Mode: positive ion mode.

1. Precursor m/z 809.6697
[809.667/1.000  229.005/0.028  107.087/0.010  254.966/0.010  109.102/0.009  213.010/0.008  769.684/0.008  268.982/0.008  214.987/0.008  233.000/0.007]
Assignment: Low-mass fragments fit 109.102 C8H13+, 107.087 C8H11+. Eluted at 6.6 min.

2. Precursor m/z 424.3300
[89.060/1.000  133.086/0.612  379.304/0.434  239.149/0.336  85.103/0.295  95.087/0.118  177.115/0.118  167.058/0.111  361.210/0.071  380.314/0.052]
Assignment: Tentative composition C21H46NO7+. Estimated probability 0.58. Eluted at 6.6 min.
Peak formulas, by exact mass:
89.060 = C4H9O2+
177.115 = C11H15NO+•
239.149 = C10H23O6+
379.304 = C20H43O6+ (CH3NO lost)
Candidates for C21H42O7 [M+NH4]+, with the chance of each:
CCCCCCCCCCOCCOCCOCCOCCOCCOC=O (in silico) (0.13)
something else (0.87)

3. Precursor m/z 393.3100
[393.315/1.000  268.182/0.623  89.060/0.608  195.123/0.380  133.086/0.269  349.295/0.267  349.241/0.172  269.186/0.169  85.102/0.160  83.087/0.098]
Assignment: Low-mass fragments fit 89.060 C4H9O2+, 85.102 C6H13+, 83.087 C6H11+. Often a marker: 89.060 (polyethylene glycol unit); isomers are possible. Eluted at 6.6 min.

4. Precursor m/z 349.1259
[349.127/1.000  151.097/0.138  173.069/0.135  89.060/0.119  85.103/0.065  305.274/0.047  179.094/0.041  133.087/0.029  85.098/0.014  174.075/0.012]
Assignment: Low-mass fragments fit 89.060 C4H9O2+. Often a marker: 89.060 (polyethylene glycol unit); isomers are possible. Eluted at 6.6 min.

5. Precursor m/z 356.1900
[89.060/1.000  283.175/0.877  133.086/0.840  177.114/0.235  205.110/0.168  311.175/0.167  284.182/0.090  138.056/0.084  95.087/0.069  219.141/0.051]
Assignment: Low-mass fragments fit 138.056 C7H8NO2+, 95.087 C7H11+, 89.060 C4H9O2+. Often a marker: 89.060 (polyethylene glycol unit); isomers are possible. Eluted at 6.6 min.

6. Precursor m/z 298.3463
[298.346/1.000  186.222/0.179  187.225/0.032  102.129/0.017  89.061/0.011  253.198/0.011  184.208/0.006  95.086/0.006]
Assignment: Ion formula C20H44N+; adduct and structure open. Likely class: Organonitrogen compounds. This scan alone may not settle the call. Estimated probability 0.97. Eluted at 6.7 min.
Peak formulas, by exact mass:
186.222 = C12H28N+
298.346 = C20H44N+ precursor

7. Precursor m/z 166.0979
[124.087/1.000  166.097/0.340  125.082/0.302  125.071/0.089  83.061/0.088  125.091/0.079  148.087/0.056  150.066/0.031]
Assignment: Ion C8H12N3O+, likely [M+H]+ of C8H11N3O; structure open. Estimated probability 0.90. Eluted at 6.7 min.
Peak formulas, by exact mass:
83.061 = C4H7N2+ (C4H5NO lost)
124.087 = C6H10N3+ (C2H2O lost)
125.071 = C6H9N2O+ (C2H3N lost)
148.087 = C8H10N3+ (H2O lost)
166.097 = C8H12N3O+ precursor
Candidates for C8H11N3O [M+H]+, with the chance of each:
N-(2,5-dimethylpyrimidin-4-yl)acetamide, CC(=O)Nc1nc(C)ncc1C (in silico) (0.09)
CC(=O)Nc1cnc(C)nc1C (in silico) (0.04)
CC(=O)Nc1nc(C)cnc1C (in silico) (0.04)
something else (0.83)

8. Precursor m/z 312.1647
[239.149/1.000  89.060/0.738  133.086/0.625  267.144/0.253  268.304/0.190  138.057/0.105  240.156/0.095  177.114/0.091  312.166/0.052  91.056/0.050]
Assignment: Neutral losses: CH3NO to 267.144. Tentative formulas, best first: C12H26NO8+, score 0.75. Assuming C12H26NO8+: fragments: 267.144 C11H23O7+, 239.149 C10H23O6+, 91.056 C7H7+, 89.060 C4H9O2+. Eluted at 6.7 min.

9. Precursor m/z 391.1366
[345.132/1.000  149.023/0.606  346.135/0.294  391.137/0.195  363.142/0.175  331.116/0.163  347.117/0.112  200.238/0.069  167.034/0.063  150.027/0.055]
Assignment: Neutral losses: CO to 363.142, CH2O2 to 345.132, C2H4O2 to 331.116. Tentative formulas, best first: C15H23N2O10+, score 0.24. Eluted at 6.7 min.

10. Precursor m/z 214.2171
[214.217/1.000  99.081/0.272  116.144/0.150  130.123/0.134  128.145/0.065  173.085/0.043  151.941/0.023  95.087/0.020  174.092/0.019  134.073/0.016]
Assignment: Tentative composition C13H28NO+. Estimated probability 0.66. Eluted at 6.7 min.
Peak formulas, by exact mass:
95.087 = C7H11+
99.081 = C6H11O+
116.144 = C7H18N+ (C6H10O lost)
130.123 = C7H16NO+ (C6H12 lost)
214.217 = C13H28NO+ precursor

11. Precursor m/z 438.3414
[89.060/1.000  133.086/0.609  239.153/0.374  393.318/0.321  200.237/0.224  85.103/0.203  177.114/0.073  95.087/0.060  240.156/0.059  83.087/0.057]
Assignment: Neutral losses: CH3NO to 393.318. Low-mass fragments fit 95.087 C7H11+, 89.060 C4H9O2+, 83.087 C6H11+. Often a marker: 89.060 (polyethylene glycol unit); isomers are possible. Tentative formulas, best first: C22H48NO7+, score 0.40. Eluted at 6.7 min.

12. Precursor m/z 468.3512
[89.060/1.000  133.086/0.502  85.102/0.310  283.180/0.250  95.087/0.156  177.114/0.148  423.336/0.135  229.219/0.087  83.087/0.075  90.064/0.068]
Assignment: Tentative composition C23H50NO8+. This scan alone may not settle the call. Estimated probability 0.64. Eluted at 6.7 min.
Peak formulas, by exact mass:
85.102 = C6H13+
89.060 = C4H9O2+
177.114 = C11H15NO+•

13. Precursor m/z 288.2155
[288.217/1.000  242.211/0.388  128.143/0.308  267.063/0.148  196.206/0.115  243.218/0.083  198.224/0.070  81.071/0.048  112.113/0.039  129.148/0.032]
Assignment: Tentative composition C15H30NO4+. Estimated probability 0.76. Eluted at 6.7 min.
Peak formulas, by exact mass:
81.071 = C6H9+
112.113 = C7H14N+
128.143 = C8H18N+
196.206 = C13H26N+ (C2H4O4 lost)
242.211 = C14H28NO2+ (CH2O2 lost)
288.217 = C15H30NO4+ precursor

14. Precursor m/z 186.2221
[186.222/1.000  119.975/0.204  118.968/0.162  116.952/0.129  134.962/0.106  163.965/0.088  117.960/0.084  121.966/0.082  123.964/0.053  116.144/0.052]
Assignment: Tentative composition C12H28N+. Possibly formed in the source. Eluted at 6.7 min.

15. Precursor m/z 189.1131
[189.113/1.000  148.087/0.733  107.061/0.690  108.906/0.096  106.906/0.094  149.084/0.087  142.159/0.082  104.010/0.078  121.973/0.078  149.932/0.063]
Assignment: Tentative composition C10H13N4+. Estimated probability 0.50. Eluted at 6.7 min.
Peak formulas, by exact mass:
107.061 = C6H7N2+ (C4H6N2 lost)
148.087 = C8H10N3+ (C2H3N lost)
189.113 = C10H13N4+ precursor

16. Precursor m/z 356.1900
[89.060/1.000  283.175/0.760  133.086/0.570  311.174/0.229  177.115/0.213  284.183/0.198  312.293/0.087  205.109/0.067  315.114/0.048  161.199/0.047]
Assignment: Low-mass fragments fit 89.060 C4H9O2+. Often a marker: 89.060 (polyethylene glycol unit); isomers are possible. Tentative formulas, best first: C18H30NO4S+, score 0.26. Eluted at 6.8 min.

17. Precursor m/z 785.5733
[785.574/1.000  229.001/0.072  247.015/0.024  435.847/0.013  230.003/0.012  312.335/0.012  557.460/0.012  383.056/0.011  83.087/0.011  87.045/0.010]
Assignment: Low-mass fragments fit 87.045 C4H7O2+, 83.087 C6H11+. Eluted at 6.8 min.

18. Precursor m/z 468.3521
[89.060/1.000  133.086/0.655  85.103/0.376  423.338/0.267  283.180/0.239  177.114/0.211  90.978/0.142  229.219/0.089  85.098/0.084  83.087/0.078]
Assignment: Low-mass fragments fit 89.060 C4H9O2+, 83.087 C6H11+. Often a marker: 89.060 (polyethylene glycol unit); isomers are possible. Eluted at 6.8 min.

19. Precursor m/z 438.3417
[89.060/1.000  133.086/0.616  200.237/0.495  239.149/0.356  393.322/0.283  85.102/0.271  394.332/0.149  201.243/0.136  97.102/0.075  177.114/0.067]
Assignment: Neutral losses: CH3NO to 393.322. Low-mass fragments fit 97.102 C7H13+, 89.060 C4H9O2+, 85.102 C6H13+. Often a marker: 89.060 (polyethylene glycol unit); isomers are possible. Tentative formulas, best first: C22H48NO7+, score 0.45. Eluted at 6.8 min.

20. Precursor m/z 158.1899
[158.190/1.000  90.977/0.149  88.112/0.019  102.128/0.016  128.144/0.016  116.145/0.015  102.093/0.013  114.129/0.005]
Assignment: Tentative composition C10H24N+. This scan alone may not settle the call. Eluted at 6.8 min.

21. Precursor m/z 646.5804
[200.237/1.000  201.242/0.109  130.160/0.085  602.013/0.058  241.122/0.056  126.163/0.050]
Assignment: Tentative formulas, best first: C41H76NO4+, score 0.09. Eluted at 6.9 min.

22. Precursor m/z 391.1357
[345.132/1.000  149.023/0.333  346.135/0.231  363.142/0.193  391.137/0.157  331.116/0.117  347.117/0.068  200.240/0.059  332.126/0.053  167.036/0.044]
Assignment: Neutral losses: CO to 363.142, CH2O2 to 345.132, C2H4O2 to 331.116. Tentative formulas, best first: C15H23N2O10+, score 0.62. If right, neutral C15H22N2O10, [M+H]+. Assuming C15H23N2O10+: peaks explained: 363.142 C14H23N2O9+, 345.132 C14H21N2O8+, 331.116 C13H19N2O8+, 149.023 C8H5O3+. Eluted at 6.9 min.

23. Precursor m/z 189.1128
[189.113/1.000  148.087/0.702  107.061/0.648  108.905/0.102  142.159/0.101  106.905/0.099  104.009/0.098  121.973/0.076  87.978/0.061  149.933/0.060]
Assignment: Tentative composition C10H13N4+. Estimated probability 0.50. Eluted at 6.9 min.
Peak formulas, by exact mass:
107.061 = C6H7N2+ (C4H6N2 lost)
148.087 = C8H10N3+ (C2H3N lost)
189.113 = C10H13N4+ precursor

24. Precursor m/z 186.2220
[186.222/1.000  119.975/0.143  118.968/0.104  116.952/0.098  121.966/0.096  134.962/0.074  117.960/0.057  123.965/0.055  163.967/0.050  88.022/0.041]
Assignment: Tentative composition C12H28N+. Possibly formed in the source. Eluted at 6.9 min.

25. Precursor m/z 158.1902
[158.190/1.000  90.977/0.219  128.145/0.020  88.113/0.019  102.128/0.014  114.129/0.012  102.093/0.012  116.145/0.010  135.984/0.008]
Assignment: Tentative composition C10H24N+. This spectrum alone may not be enough to confirm it. Eluted at 6.9 min.

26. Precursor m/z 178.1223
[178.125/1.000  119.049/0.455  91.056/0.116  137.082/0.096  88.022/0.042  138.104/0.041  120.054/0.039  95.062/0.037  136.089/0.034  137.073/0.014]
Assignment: Neutral losses: C3H9N to 119.049. Tentative formulas, best first: C11H16NO+, score 0.18. Eluted at 7.0 min.

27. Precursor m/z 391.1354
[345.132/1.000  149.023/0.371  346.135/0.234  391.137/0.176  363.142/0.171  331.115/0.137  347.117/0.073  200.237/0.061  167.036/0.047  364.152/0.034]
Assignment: Neutral losses: CO to 363.142, CH2O2 to 345.132, C2H4O2 to 331.115. Eluted at 7.0 min.

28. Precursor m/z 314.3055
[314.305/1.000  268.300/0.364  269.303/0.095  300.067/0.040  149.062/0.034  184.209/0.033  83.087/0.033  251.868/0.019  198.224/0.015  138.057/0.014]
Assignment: Tentative composition C19H40NO2+. This spectrum alone may not be enough to confirm it. Estimated probability 0.69. Eluted at 7.0 min.
Peak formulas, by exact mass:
83.087 = C6H11+
268.300 = C18H38N+ (CH2O2 lost)
314.305 = C19H40NO2+ precursor
Candidates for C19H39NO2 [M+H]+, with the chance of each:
CCCCCCCCCCCCCNC(C(=O)O)C(C)CC (0.08)
CCCCCCCCCCCCNC(CCCCC)C(=O)O (in silico) (0.03)
something else (0.89)

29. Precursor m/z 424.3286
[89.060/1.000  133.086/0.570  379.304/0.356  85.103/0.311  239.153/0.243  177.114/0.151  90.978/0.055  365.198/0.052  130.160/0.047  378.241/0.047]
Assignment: Tentative composition C21H46NO7+. Estimated probability 0.58. Eluted at 7.0 min.
Peak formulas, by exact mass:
89.060 = C4H9O2+
177.114 = C11H15NO+•
379.304 = C20H43O6+ (CH3NO lost)
Candidates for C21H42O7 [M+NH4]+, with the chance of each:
CCCCCCCCCCOCCOCCOCCOCCOCCOC=O (in silico) (0.13)
something else (0.87)

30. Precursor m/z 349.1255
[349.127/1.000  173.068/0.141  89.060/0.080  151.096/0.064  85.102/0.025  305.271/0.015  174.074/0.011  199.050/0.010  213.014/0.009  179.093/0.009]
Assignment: Low-mass fragments fit 89.060 C4H9O2+, 85.102 C6H13+. Often a marker: 89.060 (polyethylene glycol unit); isomers are possible. Eluted at 7.0 min.

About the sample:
Organism listed for the study: Homo sapiens
MS platform: Q Exactive
Preparation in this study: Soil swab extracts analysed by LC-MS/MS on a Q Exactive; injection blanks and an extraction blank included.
Run details: setting: pine forest; time: 0 days since placement; treatment: corpse decomposition; material: soil beneath corpse left hip; health: pre rupture
Data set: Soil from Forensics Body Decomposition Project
